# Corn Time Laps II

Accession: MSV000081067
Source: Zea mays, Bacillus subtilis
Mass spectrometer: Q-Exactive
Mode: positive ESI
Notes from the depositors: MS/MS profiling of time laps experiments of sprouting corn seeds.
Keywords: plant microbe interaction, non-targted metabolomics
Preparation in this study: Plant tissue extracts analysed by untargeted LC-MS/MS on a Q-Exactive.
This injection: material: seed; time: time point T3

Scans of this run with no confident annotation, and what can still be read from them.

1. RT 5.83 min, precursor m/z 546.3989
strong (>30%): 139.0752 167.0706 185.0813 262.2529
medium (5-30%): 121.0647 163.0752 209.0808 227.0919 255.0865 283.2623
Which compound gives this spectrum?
Ranked ion formulas (unconfirmed): C29H56NO8+ (score 0.66, explains 87%). Under C29H56NO8+: assigned ions: 283.2623 C18H35O2+, 262.2529 C18H32N+, 255.0865 C12H15O6+, 227.0919 C11H15O5+, 209.0808 C11H13O4+, 185.0813 C9H13O4+, 167.0706 C9H11O3+, 163.0752 C10H11O2+, 139.0752 C8H11O2+, 121.0647 C8H9O+. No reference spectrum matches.

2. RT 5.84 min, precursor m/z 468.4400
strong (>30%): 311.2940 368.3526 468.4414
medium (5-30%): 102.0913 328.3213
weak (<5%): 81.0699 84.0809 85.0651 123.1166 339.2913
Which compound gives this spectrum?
[M+H]+ of C29H57NO3; probably CCCCCCCCCCCCCCCCCC(=O)OCCN1C(C)(C)CC(O)CC1(C)C or a near isomer. Likely class: Fatty Acyls. Estimated probability 0.71.
Structure candidates for C29H57NO3 [M+H]+, most likely first: CCCCCCCCCCCCCCCCCC(=O)OCCN1C(C)(C)CC(O)CC1(C)C, p=0.71; none of these, p=0.29
Peaks: 102.0913 = C5H12NO+; 311.2940 = C20H39O2+; 328.3213 = C20H42NO2+; 368.3526 = C23H46NO2+; 468.4414 = C29H58NO3+ precursor

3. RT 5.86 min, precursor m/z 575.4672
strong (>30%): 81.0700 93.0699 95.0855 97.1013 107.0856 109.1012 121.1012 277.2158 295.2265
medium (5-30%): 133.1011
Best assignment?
Best ion formula, uncertain: C36H63O5+. Estimated probability 0.78.
Peaks: 81.0700 = C6H9+; 93.0699 = C7H9+; 95.0855 = C7H11+; 97.1013 = C7H13+; 107.0856 = C8H11+; 109.1012 = C8H13+; 121.1012 = C9H13+; 133.1011 = C10H13+; 277.2158 = C18H29O2+; 295.2265 = C18H31O3+

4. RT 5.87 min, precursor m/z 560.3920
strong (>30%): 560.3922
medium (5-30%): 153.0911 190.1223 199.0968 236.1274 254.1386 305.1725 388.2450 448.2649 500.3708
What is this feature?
C31H55NNaO6+; most likely C31H55NO6 as [M+Na]+. No structure assigned. This ion alone may not settle the call. Estimated probability 0.72.
Peaks: 153.0911 = C9H13O2+; 190.1223 = C12H16NO+; 199.0968 = C10H15O4+; 236.1274 = C13H18NO3+; 254.1386 = C13H20NO4+; 305.1725 = C16H26NaO4+; 388.2450 = C21H35NNaO4+; 448.2649 = C23H39NNaO6+; 500.3708 = C29H51NNaO4+ loss of C2H4O2; 560.3922 = C31H55NNaO6+ precursor

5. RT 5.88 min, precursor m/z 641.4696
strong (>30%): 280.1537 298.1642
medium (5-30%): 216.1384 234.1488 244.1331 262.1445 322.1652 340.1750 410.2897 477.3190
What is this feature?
Best ion formula, uncertain: C35H65N2O8+. Estimated probability 0.67.
Peaks: 216.1384 = C14H18NO+; 234.1488 = C14H20NO2+; 244.1331 = C15H18NO2+; 262.1445 = C15H20NO3+; 280.1537 = C15H22NO4+; 298.1642 = C15H24NO5+; 322.1652 = C17H24NO5+; 340.1750 = C17H26NO6+; 410.2897 = C23H40NO5+; 477.3190 = C23H45N2O8+

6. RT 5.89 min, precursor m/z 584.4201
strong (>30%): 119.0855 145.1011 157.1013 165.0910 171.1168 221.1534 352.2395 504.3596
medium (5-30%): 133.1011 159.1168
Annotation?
Small ions: 171.1168 C13H15+, 159.1168 C12H15+, 157.1013 C12H13+, 145.1011 C11H13+, 133.1011 C10H13+, 119.0855 C9H11+. Ranked ion formulas (unconfirmed): C38H54N3O2+ (score 0.12, explains 100%). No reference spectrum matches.

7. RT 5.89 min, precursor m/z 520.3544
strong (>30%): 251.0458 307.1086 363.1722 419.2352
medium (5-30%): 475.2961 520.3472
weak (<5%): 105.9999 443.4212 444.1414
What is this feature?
Tentatively bis(2,4-ditert-butylphenyl) ethyl phosphate, CCOP(=O)(Oc1ccc(C(C)(C)C)cc1C(C)(C)C)Oc1ccc(C(C)(C)C)cc1C(C)(C)C (C30H47O4P, [M+NH4]+). Estimated probability 0.65.
Structure candidates for C30H47O4P [M+NH4]+, most likely first: bis(2,4-ditert-butylphenyl) ethyl phosphate, CCOP(=O)(Oc1ccc(C(C)(C)C)cc1C(C)(C)C)Oc1ccc(C(C)(C)C)cc1C(C)(C)C, p=0.65; none of these, p=0.35
Peaks: 251.0458 = C12H12O4P+; 307.1086 = C16H20O4P+; 363.1722 = C20H28O4P+; 419.2352 = C24H36O4P+; 475.2961 = C28H44O4P+ loss of C2H7N

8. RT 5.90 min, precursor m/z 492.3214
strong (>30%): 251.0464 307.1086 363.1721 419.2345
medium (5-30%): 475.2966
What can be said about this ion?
Tentatively bis(2,4-ditert-butylphenyl) hydrogen phosphate, CC(C)(C)c1ccc(OP(=O)(O)Oc2ccc(C(C)(C)C)cc2C(C)(C)C)c(C(C)(C)C)c1 (C28H43O4P, [M+NH4]+). Likely class: Organic phosphoric acids and derivatives. Estimated probability 0.64.
Structure candidates for C28H43O4P [M+NH4]+, most likely first: bis(2,4-ditert-butylphenyl) hydrogen phosphate, CC(C)(C)c1ccc(OP(=O)(O)Oc2ccc(C(C)(C)C)cc2C(C)(C)C)c(C(C)(C)C)c1, p=0.64; bis(2,6-ditert-butylphenyl) hydrogen phosphate, CC(C)(C)c1cccc(C(C)(C)C)c1OP(=O)(O)Oc1c(C(C)(C)C)cccc1C(C)(C)C, p=0.04; bis(3,5-ditert-butylphenyl) hydrogen phosphate, CC(C)(C)c1cc(OP(=O)(O)Oc2cc(C(C)(C)C)cc(C(C)(C)C)c2)cc(C(C)(C)C)c1, p=0.03; none of these, p=0.29
Peaks: 251.0464 = C12H12O4P+; 307.1086 = C16H20O4P+; 363.1721 = C20H28O4P+; 419.2345 = C24H36O4P+ loss of C4H11N; 475.2966 = C28H44O4P+ loss of NH3

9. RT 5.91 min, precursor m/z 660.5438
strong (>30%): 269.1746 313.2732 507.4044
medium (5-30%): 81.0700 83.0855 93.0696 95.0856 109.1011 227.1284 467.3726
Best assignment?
C37H74NO8+; most likely C37H70O8 as [M+NH4]+. No structure assigned. This scan alone may not settle the call. Estimated probability 0.85.
Peaks: 81.0700 = C6H9+; 83.0855 = C6H11+; 93.0696 = C7H9+; 95.0856 = C7H11+; 109.1011 = C8H13+; 227.1284 = C12H19O4+; 269.1746 = C15H25O4+; 313.2732 = C19H37O3+

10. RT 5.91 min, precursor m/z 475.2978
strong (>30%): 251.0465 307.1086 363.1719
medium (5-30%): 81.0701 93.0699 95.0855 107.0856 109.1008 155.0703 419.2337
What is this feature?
Tentatively bis(2,4-ditert-butylphenyl) hydrogen phosphate, CC(C)(C)c1ccc(OP(=O)(O)Oc2ccc(C(C)(C)C)cc2C(C)(C)C)c(C(C)(C)C)c1 (C28H43O4P, [M+H]+). Likely class: Organic phosphoric acids and derivatives. Estimated probability 0.57.
Structure candidates for C28H43O4P [M+H]+, most likely first: bis(2,4-ditert-butylphenyl) hydrogen phosphate, CC(C)(C)c1ccc(OP(=O)(O)Oc2ccc(C(C)(C)C)cc2C(C)(C)C)c(C(C)(C)C)c1, p=0.57; none of these, p=0.43
Peaks: 81.0701 = C6H9+; 93.0699 = C7H9+; 95.0855 = C7H11+; 107.0856 = C8H11+; 109.1008 = C8H13+; 251.0465 = C12H12O4P+; 307.1086 = C16H20O4P+; 363.1719 = C20H28O4P+; 419.2337 = C24H36O4P+ loss of C4H8

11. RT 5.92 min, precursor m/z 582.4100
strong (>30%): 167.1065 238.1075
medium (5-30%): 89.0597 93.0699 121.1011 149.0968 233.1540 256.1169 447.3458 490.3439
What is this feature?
Small ions: 149.0968 C10H13O+, 121.1011 C9H13+, 93.0699 C7H9+, 89.0597 C4H9O2+. Ranked ion formulas (unconfirmed): C31H56N3O7+ (score 0.41, explains 87%). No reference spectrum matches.

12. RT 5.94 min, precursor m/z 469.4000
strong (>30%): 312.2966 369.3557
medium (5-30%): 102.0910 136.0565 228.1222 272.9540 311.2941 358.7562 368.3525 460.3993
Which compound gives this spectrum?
Best ion formula, uncertain: C27H53N2O4+. This ion alone may not settle the call.

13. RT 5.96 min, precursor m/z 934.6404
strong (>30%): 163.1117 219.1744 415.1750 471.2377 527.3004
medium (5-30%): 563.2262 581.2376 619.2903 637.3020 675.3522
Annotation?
Likely CC(C)(C)c1cc(CCC(=O)OCC(CO)(COC(=O)CCc2cc(C(C)(C)C)c(O)c(C(C)(C)C)c2)COC(=O)CCc2cc(C(C)(C)C)c(O)c(C(C)(C)C)c2)cc(C(C)(C)C)c1O (C56H84O10, [M+NH4]+). Estimated probability 0.75.
Structure candidates for C56H84O10 [M+NH4]+, most likely first: CC(C)(C)c1cc(CCC(=O)OCC(CO)(COC(=O)CCc2cc(C(C)(C)C)c(O)c(C(C)(C)C)c2)COC(=O)CCc2cc(C(C)(C)C)c(O)c(C(C)(C)C)c2)cc(C(C)(C)C)c1O, p=0.75; none of these, p=0.25
Peaks: 163.1117 = C11H15O+; 219.1744 = C15H23O+ (piece *Cc1cc(C(C)(C)C)c(O)c(C(C)(C)C)c1); 415.1750 = C23H27O7+; 471.2377 = C27H35O7+; 527.3004 = C31H43O7+; 581.2376 = C32H37O10+; 637.3020 = C36H45O10+

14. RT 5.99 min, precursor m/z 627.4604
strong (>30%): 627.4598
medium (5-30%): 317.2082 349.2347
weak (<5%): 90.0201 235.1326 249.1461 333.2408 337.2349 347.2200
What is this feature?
Ranked ion formulas (unconfirmed): C37H64NaO6+ (score 0.09, explains 95%). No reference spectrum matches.

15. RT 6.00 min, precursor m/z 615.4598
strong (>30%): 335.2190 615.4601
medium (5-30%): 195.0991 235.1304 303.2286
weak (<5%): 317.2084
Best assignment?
Best ion formula, uncertain: C36H64NaO6+. Estimated probability 0.74.
Peaks: 195.0991 = C9H16NaO3+; 235.1304 = C12H20NaO3+; 303.2286 = C18H32NaO2+; 335.2190 = C18H32NaO4+; 615.4601 = C36H64NaO6+ precursor

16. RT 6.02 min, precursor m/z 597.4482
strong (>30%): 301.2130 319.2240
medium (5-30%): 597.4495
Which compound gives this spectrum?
Best ion formula, uncertain: C36H62NaO5+. This scan alone may not settle the call. Estimated probability 0.70.
Peaks: 301.2130 = C18H30NaO2+; 319.2240 = C18H32NaO3+; 597.4495 = C36H62NaO5+ precursor

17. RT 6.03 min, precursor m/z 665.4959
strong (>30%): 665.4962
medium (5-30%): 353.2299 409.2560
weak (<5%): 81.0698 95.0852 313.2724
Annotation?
Best ion formula, uncertain: C37H70NaO8+. Estimated probability 0.77.
Peaks: 313.2724 = C19H37O3+; 353.2299 = C18H34NaO5+; 409.2560 = C21H38NaO6+; 665.4962 = C37H70NaO8+ precursor

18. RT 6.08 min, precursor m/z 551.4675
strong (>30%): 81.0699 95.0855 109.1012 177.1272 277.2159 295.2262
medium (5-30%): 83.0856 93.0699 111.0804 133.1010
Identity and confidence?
Best ion formula, uncertain: C34H63O5+. Estimated probability 0.68.
Peaks: 81.0699 = C6H9+; 83.0856 = C6H11+; 93.0699 = C7H9+; 95.0855 = C7H11+; 109.1012 = C8H13+; 111.0804 = C7H11O+; 133.1010 = C10H13+; 177.1272 = C12H17O+; 277.2159 = C18H29O2+; 295.2262 = C18H31O3+

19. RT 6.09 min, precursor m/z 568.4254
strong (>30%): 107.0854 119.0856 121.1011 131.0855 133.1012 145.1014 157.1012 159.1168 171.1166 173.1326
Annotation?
Small ions: 173.1326 C13H17+, 171.1166 C13H15+, 159.1168 C12H15+, 157.1012 C12H13+, 145.1014 C11H13+, 133.1012 C10H13+, 131.0855 C10H11+, 121.1011 C9H13+, 119.0856 C9H11+, 107.0854 C8H11+. Ranked ion formulas (unconfirmed): C38H54N3O+ (score 0.13, explains 100%). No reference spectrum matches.

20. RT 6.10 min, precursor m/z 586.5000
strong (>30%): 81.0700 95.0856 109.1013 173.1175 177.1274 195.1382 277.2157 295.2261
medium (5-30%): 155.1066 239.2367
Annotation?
C34H68NO6+; most likely C34H64O6 as [M+NH4]+. No structure assigned. This scan alone may not settle the call. Estimated probability 0.80.
Peaks: 81.0700 = C6H9+; 95.0856 = C7H11+; 109.1013 = C8H13+; 155.1066 = C9H15O2+; 173.1175 = C9H17O3+; 177.1274 = C12H17O+; 195.1382 = C12H19O2+; 239.2367 = C16H31O+; 277.2157 = C18H29O2+; 295.2261 = C18H31O3+

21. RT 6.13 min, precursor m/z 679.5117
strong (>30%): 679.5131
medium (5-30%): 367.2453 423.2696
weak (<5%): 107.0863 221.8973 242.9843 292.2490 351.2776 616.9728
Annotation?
Best ion formula, uncertain: C38H72NaO8+. Estimated probability 0.74.
Peaks: 107.0863 = C8H11+; 367.2453 = C19H36NaO5+; 423.2696 = C22H40NaO6+; 679.5131 = C38H72NaO8+ precursor

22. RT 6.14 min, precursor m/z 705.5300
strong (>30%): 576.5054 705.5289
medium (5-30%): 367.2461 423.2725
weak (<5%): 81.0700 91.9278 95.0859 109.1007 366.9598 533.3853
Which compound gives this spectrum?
Small ions: 109.1007 C8H13+, 95.0859 C7H11+, 81.0700 C6H9+. No confident formula. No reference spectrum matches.

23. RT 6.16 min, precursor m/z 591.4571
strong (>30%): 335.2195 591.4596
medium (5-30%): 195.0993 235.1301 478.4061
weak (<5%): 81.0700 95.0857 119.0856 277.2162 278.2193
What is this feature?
Best ion formula, uncertain: C34H64NaO6+. This ion alone may not settle the call. Estimated probability 0.61.
Peaks: 81.0700 = C6H9+; 95.0857 = C7H11+; 195.0993 = C9H16NaO3+; 235.1301 = C12H20NaO3+; 335.2195 = C18H32NaO4+; 591.4596 = C34H64NaO6+ precursor

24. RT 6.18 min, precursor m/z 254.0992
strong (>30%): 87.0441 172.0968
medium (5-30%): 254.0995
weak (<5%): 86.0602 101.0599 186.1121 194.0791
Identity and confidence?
Tentatively 2-[acetyl(2-acetyloxyethyl)amino]ethyl acetate, CC(=O)OCCN(CCOC(C)=O)C(C)=O (C10H17NO5, [M+Na]+). Likely class: Carboxylic acids and derivatives. Estimated probability 0.65.
Structure candidates for C10H17NO5 [M+Na]+, most likely first: 2-[acetyl(2-acetyloxyethyl)amino]ethyl acetate, CC(=O)OCCN(CCOC(C)=O)C(C)=O, p=0.65; none of these, p=0.35
Peaks: 87.0441 = C4H7O2+; 172.0968 = C8H14NO3+ loss of C2H3NaO2; 194.0791 = C8H13NNaO3+ loss of C2H4O2; 254.0995 = C10H17NNaO5+ precursor

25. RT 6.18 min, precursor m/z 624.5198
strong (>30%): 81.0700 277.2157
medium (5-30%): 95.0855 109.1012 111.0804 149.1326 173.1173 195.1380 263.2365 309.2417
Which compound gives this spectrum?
C37H70NO6+; most likely C37H66O6 as [M+NH4]+. No structure assigned. Estimated probability 0.81.
Peaks: 81.0700 = C6H9+; 95.0855 = C7H11+; 109.1012 = C8H13+; 111.0804 = C7H11O+; 149.1326 = C11H17+; 173.1173 = C9H17O3+; 195.1380 = C12H19O2+; 263.2365 = C18H31O+; 277.2157 = C18H29O2+; 309.2417 = C19H33O3+

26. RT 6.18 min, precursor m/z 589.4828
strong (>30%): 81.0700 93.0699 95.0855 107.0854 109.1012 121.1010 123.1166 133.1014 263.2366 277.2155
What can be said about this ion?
Ranked ion formulas (unconfirmed): C37H65O5+ (score 0.85, explains 100%). Under C37H65O5+: fragment formulas: 277.2155 C18H29O2+, 263.2366 C18H31O+, 133.1014 C10H13+, 123.1166 C9H15+, 121.1010 C9H13+, 109.1012 C8H13+, 107.0854 C8H11+, 95.0855 C7H11+, 93.0699 C7H9+, 81.0700 C6H9+. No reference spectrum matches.

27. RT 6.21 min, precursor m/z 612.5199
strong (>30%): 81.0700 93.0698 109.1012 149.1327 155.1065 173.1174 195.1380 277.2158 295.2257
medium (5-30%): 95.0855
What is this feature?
Best ion formula, uncertain: C36H70NO6+. Estimated probability 0.65.
Peaks: 81.0700 = C6H9+; 93.0698 = C7H9+; 95.0855 = C7H11+; 109.1012 = C8H13+; 149.1327 = C11H17+; 155.1065 = C9H15O2+; 173.1174 = C9H17O3+; 195.1380 = C12H19O2+; 277.2158 = C18H29O2+; 295.2257 = C18H31O3+

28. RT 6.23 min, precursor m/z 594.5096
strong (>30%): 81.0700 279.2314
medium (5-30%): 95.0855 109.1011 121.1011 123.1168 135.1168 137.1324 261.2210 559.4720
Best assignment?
Best ion formula, uncertain: C36H68NO5+. Estimated probability 0.51.
Peaks: 81.0700 = C6H9+; 95.0855 = C7H11+; 109.1011 = C8H13+; 121.1011 = C9H13+; 123.1168 = C9H15+; 135.1168 = C10H15+; 137.1324 = C10H17+; 261.2210 = C18H29O+; 279.2314 = C18H31O2+; 559.4720 = C36H63O4+ loss of H2O + NH3

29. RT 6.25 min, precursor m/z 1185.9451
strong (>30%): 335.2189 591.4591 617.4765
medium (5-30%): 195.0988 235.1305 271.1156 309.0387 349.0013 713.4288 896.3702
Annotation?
Best ion formula, uncertain: C72H129O12+. This ion alone may not settle the call. Much of the strong signal is not assigned to this ion.

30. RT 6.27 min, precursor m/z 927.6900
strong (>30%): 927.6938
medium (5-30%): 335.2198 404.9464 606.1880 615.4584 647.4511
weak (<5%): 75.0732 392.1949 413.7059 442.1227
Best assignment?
Best ion formula, uncertain: C54H96NaO10+.

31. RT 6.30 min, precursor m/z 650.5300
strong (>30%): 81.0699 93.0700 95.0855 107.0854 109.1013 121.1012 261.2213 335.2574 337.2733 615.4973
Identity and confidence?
Small ions: 121.1012 C9H13+, 109.1013 C8H13+, 107.0854 C8H11+, 95.0855 C7H11+, 93.0700 C7H9+, 81.0699 C6H9+. Ranked ion formulas (unconfirmed): C34H72N3O8+ (score 0.32, explains 96%). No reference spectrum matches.

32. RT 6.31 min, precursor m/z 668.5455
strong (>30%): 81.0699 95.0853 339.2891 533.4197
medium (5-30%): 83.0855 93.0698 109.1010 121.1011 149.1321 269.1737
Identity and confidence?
Best ion formula, uncertain: C39H74NO7+. Estimated probability 0.73.
Peaks: 81.0699 = C6H9+; 83.0855 = C6H11+; 93.0698 = C7H9+; 95.0853 = C7H11+; 109.1010 = C8H13+; 121.1011 = C9H13+; 149.1321 = C11H17+; 269.1737 = C15H25O4+; 339.2891 = C21H39O3+

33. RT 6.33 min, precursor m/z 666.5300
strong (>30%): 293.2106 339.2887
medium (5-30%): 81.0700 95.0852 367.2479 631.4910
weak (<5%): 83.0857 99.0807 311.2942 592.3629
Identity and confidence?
C39H72NO7+; most likely C39H68O7 as [M+NH4]+. No structure assigned. Estimated probability 0.80.
Peaks: 81.0700 = C6H9+; 83.0857 = C6H11+; 95.0852 = C7H11+; 293.2106 = C18H29O3+; 339.2887 = C21H39O3+; 367.2479 = C21H35O5+; 631.4910 = C39H67O6+ loss of H2O + NH3

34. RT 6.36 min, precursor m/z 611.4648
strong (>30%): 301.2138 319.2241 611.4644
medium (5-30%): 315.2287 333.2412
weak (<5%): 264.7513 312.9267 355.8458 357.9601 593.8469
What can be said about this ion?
C37H64NaO5+; most likely C37H64O5 as [M+Na]+. No structure assigned. Estimated probability 0.83.
Peaks: 301.2138 = C18H30NaO2+; 315.2287 = C19H32NaO2+; 319.2241 = C18H32NaO3+; 611.4644 = C37H64NaO5+ precursor
